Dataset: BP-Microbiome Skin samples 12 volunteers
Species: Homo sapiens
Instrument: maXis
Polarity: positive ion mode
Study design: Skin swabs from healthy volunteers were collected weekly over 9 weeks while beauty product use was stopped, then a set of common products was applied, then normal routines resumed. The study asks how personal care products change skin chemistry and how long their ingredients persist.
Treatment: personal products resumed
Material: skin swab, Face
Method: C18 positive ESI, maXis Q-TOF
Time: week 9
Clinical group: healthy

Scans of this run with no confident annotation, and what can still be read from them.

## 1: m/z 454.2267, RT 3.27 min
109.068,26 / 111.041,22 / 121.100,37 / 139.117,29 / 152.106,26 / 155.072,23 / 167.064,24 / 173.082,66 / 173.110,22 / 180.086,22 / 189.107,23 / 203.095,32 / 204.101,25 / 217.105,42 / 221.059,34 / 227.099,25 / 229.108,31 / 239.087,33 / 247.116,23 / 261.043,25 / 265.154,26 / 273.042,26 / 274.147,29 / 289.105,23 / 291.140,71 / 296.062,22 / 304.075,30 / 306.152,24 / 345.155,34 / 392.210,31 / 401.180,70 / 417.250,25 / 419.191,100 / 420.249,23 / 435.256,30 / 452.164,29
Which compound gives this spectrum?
Mass differences fit H2O + NH3 to 419.191. Formula candidates: C23H36NO6S+ 0.21. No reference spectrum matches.

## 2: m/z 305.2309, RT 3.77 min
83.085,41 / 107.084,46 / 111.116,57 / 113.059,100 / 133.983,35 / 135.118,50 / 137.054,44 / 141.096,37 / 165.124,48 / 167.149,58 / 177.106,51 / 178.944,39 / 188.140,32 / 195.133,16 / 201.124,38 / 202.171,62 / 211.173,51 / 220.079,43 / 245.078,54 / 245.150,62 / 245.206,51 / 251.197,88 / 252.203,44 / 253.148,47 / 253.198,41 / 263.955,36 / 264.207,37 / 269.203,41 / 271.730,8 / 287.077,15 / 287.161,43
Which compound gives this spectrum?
Mass differences fit 3 H2O to 251.197. Low-mass fragments fit 135.118 C10H15+, 111.116 C8H15+, 83.085 C6H11+. No formula scored well. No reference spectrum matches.

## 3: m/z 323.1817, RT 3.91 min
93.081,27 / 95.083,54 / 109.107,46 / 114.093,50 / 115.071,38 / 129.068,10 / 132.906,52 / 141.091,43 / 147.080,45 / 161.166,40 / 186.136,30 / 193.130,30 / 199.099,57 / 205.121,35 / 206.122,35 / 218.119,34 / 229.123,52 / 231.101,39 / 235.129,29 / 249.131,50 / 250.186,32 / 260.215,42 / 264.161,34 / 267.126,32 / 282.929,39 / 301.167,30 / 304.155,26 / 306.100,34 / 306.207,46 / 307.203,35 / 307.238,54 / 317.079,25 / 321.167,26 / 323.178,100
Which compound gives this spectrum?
Low-mass fragments fit 161.166 C8H21N2O+, 114.093 C6H12NO+. No formula scored well. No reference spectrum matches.

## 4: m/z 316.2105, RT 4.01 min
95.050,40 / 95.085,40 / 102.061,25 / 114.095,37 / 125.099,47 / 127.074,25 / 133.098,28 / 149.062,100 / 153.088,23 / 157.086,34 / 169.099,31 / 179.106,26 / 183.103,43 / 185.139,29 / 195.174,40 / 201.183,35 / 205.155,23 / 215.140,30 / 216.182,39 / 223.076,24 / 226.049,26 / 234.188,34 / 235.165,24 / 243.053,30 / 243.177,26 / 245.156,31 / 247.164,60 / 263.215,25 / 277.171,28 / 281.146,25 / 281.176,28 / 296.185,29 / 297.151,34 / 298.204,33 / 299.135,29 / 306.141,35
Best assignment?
Low-mass fragments fit 95.050 C6H7O+. No formula scored well. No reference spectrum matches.

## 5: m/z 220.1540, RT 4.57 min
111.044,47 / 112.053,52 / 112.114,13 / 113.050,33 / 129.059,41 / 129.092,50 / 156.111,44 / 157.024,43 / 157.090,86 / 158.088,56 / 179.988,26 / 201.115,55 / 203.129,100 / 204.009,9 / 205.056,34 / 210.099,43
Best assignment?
Best ion formula, uncertain: C10H22NO4+. Some main peaks are unassigned, so the spectrum may be mixed.

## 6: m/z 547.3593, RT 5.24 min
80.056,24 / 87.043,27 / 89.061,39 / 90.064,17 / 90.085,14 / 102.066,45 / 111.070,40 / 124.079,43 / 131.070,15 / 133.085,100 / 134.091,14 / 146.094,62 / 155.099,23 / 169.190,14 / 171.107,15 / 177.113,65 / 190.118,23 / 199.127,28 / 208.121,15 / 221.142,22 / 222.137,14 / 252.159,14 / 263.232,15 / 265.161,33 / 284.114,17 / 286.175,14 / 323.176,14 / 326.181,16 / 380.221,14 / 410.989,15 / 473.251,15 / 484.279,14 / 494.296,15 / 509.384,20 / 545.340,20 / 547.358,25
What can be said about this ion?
Best ion formula, uncertain: C30H52NaO7+. This spectrum alone may not be enough to confirm it.

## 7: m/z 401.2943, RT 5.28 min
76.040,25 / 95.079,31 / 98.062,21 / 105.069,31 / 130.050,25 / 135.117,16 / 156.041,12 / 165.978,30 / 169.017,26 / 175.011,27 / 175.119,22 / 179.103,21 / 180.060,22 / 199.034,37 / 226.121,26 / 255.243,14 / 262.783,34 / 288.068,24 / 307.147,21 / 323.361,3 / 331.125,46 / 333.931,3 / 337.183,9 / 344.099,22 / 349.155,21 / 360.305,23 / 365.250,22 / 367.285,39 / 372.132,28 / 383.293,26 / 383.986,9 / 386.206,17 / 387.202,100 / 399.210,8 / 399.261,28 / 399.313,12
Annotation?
Low-mass fragments fit 135.117 C10H15+, 130.050 C5H8NO3+, 76.040 C2H6NO2+. No formula scored well. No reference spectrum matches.

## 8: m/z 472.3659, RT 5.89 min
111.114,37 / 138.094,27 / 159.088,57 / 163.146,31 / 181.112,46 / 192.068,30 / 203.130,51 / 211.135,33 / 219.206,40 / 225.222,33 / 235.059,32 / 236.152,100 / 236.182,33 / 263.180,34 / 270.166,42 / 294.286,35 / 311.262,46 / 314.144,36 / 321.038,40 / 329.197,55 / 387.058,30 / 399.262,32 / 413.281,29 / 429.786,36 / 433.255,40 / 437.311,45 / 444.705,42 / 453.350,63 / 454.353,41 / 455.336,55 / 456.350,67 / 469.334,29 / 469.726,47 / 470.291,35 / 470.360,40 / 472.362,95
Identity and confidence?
Mass differences fit NH3 to 455.336, H2O to 454.353. No formula scored well. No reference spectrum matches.

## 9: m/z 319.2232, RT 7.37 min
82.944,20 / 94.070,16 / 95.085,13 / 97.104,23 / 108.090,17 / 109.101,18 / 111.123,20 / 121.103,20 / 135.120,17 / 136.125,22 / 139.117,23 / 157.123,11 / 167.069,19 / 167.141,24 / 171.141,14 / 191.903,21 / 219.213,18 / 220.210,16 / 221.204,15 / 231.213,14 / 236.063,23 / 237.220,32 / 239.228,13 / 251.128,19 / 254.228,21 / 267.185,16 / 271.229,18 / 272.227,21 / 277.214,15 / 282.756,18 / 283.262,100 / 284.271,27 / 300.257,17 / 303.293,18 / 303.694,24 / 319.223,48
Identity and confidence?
Best ion formula, uncertain: C18H32NaO3+. Another ion of the same compound would help confirm this. Some main peaks are unassigned, so the spectrum may be mixed.

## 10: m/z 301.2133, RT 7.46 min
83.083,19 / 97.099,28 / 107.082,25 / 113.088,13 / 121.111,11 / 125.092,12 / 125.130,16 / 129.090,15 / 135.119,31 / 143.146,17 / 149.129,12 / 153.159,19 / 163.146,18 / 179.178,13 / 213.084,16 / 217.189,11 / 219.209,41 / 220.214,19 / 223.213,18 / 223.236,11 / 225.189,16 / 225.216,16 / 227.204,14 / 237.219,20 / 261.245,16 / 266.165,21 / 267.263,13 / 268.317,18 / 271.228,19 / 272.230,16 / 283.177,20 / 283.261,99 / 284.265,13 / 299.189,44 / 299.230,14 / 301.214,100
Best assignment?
Best ion formula, uncertain: C18H30NaO2+. Another ion of the same compound would help confirm this. Some main peaks are unassigned, so the spectrum may be mixed.

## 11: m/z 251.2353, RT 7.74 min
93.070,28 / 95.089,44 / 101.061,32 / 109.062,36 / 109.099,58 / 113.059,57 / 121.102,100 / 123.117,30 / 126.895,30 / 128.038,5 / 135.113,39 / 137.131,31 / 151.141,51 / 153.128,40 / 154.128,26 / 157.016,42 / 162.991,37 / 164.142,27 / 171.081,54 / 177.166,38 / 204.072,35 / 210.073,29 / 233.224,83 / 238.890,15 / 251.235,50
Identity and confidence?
Mass differences fit H2O to 233.224. Low-mass fragments fit 123.117 C9H15+, 93.070 C7H9+. No formula scored well. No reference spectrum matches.

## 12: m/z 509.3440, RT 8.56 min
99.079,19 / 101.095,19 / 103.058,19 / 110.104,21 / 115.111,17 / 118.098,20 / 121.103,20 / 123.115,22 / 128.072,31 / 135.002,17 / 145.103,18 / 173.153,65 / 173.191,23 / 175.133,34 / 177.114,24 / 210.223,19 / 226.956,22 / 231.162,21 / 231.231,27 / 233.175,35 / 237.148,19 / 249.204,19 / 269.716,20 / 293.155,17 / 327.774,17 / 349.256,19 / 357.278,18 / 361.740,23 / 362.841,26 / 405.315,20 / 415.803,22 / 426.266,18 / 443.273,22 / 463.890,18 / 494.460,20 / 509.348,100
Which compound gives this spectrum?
Low-mass fragments fit 173.191 C11H25O+, 128.072 C6H10NO2+, 118.098 C4H12N3O+. No formula scored well. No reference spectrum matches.

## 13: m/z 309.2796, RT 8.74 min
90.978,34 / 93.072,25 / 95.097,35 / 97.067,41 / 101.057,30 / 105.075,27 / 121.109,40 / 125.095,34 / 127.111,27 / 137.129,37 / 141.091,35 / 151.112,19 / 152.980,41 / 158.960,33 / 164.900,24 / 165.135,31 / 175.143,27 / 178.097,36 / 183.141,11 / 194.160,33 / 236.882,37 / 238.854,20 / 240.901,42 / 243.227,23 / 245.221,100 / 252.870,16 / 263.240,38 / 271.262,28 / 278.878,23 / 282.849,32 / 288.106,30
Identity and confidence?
Best ion formula, uncertain: C20H37O2+. Some main peaks are unassigned, so the spectrum may be mixed.

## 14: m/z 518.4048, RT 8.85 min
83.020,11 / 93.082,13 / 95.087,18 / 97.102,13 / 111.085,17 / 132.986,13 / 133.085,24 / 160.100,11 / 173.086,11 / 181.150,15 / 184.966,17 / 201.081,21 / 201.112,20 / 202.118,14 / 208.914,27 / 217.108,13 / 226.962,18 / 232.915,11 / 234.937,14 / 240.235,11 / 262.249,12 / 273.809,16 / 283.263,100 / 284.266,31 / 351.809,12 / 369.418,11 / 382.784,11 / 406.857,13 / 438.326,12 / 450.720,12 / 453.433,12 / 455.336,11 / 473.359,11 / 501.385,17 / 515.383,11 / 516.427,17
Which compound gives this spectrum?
Best ion formula, uncertain: C28H56NO7+. Some main peaks are unassigned, so the spectrum may be mixed.

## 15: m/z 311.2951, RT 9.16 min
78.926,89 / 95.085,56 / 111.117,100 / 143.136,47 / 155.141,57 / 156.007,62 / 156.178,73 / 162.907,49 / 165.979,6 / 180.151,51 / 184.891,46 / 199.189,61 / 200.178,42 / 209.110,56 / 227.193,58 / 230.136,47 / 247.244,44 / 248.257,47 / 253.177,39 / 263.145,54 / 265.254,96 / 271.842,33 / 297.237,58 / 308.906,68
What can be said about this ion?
Mass differences fit C2H6O to 265.254. Low-mass fragments fit 111.117 C8H15+. No formula scored well. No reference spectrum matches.
